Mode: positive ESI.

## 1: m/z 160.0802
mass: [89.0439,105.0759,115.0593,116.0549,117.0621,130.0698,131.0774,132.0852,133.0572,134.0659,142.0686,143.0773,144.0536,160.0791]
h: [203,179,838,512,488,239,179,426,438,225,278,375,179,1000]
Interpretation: Candidate ion formulas, none certain: C7H14NOS+ (74% of fragment height). Assuming C7H14NOS+: peaks explained: 132.0852 C6H14NS+, 130.0698 C6H12NS+, 116.0549 C5H10NS+, 115.0593 C6H11S+, 89.0439 C4H9S+. Neutral losses: CO to 132.0852, CH2O to 130.0698, CH3NO to 115.0593. Observed at 45 s.

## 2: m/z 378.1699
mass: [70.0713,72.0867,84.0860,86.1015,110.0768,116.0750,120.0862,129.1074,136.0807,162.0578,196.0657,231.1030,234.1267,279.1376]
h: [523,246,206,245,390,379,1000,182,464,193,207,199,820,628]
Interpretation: Tentative composition C18H24N3O6+. This ion alone may not settle the call. Observed at 172 s.

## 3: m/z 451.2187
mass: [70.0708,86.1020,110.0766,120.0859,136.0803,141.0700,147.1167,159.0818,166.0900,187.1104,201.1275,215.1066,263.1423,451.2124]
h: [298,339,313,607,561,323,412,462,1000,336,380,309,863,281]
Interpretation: The ion is C19H32N4NaO7+. This ion alone may not settle the call. Observed at 190 s.

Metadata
Source: Mus musculus
MS platform: impact
Latitude and longitude as deposited: 32.84 N, 117.26 W
Infection phase: post
Treatment: Trypanosoma cruzi infection (CL+Luc)
Method: LC-MS C18 positive ESI, maXis Impact
Material: feces
Extract: 50% methanol
Time: day 49 post-infection
Health: Chagas disease (infected)
